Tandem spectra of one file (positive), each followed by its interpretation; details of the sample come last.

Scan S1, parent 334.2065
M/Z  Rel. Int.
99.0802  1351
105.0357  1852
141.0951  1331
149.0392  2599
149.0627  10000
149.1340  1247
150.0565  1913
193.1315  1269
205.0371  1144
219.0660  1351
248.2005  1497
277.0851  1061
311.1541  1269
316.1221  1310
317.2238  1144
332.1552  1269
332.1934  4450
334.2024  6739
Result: Fragments with one fitting formula: 149.1340 C11H17+. Observed at 5.8 min.

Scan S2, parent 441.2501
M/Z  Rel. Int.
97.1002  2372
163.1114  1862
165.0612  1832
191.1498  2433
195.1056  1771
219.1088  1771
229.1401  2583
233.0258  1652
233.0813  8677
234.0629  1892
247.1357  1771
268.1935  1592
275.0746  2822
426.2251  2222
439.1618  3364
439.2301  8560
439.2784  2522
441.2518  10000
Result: Fragments with one fitting formula: 97.1002 C7H13+. Observed at 4.4 min.

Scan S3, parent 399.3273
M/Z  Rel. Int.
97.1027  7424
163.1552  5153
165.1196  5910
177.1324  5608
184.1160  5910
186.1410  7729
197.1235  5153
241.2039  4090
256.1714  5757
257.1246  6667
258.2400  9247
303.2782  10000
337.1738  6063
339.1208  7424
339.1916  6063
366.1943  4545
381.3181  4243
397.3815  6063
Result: Mass differences fit H2O to 381.3181. Fragments with one fitting formula: 163.1552 C6H19N4O+, 97.1027 C7H13+. Observed at 9.6 min.

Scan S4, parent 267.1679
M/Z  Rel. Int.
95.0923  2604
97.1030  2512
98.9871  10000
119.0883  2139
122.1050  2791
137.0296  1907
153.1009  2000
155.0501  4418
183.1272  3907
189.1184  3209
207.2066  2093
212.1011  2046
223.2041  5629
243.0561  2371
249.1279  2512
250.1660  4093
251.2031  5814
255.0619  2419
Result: Fragments with one fitting formula: 97.1030 C7H13+. Observed at 5.8 min.

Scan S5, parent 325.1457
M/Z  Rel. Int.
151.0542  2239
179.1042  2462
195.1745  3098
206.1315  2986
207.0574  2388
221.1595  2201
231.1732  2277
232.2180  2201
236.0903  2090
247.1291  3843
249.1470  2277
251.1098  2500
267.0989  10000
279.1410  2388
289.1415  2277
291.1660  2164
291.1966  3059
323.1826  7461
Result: Mass differences fit CH2O2 to 279.1410. Observed at 4.6 min.

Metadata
Species: Homo sapiens
Instrument: maXis
Study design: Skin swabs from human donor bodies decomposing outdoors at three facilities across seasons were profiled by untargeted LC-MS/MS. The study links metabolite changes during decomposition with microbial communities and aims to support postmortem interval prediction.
Sample: extract: 80% methanol; material: skin swab; treatment: decomposition of donor body outdoors; clinical group: deceased; method: reverse phase C18, positive ESI, maXis II
Data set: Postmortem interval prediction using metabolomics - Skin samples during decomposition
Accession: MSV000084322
